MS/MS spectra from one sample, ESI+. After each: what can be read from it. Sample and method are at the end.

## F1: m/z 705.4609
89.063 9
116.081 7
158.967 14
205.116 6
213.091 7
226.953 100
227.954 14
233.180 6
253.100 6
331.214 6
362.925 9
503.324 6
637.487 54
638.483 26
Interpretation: Fragments with one fitting formula: 116.081 C4H10N3O+. It comes off at 11.3 min.

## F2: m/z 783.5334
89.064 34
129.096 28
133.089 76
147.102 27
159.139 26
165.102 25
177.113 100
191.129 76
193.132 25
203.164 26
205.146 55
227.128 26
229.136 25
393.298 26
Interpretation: Fragments with one fitting formula: 159.139 C9H19O2+, 147.102 C7H15O3+. It comes off at 9.6 min.

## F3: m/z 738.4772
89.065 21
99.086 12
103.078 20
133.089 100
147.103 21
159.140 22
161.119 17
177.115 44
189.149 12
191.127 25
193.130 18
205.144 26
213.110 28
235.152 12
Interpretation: Unknown. It comes off at 9.2 min.

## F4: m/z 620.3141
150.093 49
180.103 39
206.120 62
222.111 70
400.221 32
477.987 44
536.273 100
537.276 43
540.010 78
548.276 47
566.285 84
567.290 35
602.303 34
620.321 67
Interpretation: Precursor loses 3 H2O to 566.285. Fragments with one fitting formula: 150.093 C9H12NO+. It comes off at 3.2 min.

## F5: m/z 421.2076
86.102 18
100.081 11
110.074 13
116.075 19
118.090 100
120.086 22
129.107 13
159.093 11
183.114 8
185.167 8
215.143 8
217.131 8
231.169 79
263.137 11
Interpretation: Unassigned. It comes off at 3.5 min.

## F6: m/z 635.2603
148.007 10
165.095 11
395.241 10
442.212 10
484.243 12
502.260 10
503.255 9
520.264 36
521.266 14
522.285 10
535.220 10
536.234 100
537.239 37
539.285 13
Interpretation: Ion formula probably C26H48N2NaO10S2+. Another ion of the same compound would help confirm this. Confidence 0.59. It comes off at 5.4 min.
Peak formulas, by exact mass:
  148.007 = C4H6NO3S+
  165.095 = C7H17O2S+
  442.212 = C18H36NO9S+
  484.243 = C21H42NO7S2+
  520.264 = C21H46NO9S2+

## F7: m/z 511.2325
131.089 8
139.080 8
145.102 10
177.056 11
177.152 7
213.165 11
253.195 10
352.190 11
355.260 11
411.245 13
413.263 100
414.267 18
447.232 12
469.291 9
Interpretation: Ion formula probably C24H40NaO8S+. It comes off at 4.9 min.

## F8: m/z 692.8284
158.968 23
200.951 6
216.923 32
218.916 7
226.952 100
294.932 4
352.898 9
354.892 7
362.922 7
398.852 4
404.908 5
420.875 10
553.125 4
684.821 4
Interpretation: Reads as inorganic or metal-containing ion. Confidence 0.80. It comes off at 13.3 min.

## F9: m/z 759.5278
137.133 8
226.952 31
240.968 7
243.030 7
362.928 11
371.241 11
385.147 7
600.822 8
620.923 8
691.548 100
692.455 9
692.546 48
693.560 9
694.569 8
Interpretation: Fragments with one fitting formula: 137.133 C10H17+. It comes off at 11.7 min.

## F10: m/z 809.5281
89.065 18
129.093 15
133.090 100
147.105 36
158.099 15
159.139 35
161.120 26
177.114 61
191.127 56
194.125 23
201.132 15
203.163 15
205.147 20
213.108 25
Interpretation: Ion formula probably C43H79NaO10P+. Another ion of the same compound would help confirm this. It comes off at 9.3 min.

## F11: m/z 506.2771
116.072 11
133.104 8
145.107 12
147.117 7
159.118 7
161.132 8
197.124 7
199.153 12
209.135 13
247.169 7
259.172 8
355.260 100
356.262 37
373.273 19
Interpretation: Ion formula probably C24H44NO8S+. It comes off at 4.9 min.

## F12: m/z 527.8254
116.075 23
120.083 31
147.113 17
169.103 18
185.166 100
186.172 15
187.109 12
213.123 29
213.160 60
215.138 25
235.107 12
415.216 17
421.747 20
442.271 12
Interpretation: Fragments with one fitting formula: 169.103 C13H13+. It comes off at 3.8 min.

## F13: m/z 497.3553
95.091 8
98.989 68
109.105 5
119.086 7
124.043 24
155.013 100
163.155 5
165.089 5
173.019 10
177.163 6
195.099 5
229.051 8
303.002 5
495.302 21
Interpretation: Fragments with one fitting formula: 163.155 C6H19N4O+, 119.086 C9H11+. It comes off at 7.3 min.

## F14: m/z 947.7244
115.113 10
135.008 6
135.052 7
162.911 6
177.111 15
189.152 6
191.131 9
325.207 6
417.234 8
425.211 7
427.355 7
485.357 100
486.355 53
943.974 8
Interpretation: Ion formula probably C58H100NaO8+. Another ion of the same compound would help confirm this. Confidence 0.78. It comes off at 8.6 min.
Peak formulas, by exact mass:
  115.113 = C7H15O+
  485.357 = C29H50NaO4+

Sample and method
Source: Mus musculus
MS platform: maXis 4G
Preparation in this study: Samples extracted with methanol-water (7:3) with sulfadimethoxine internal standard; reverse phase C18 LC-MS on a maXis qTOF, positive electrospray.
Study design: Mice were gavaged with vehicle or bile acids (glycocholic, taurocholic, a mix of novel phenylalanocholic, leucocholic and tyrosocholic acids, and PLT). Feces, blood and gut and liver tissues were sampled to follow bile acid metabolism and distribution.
Run details: extract: methanol-water (7:3); treatment: taurocholic acid gavage; material: feces; time: time point 1
Title: Bile acids gavage experiment
Repository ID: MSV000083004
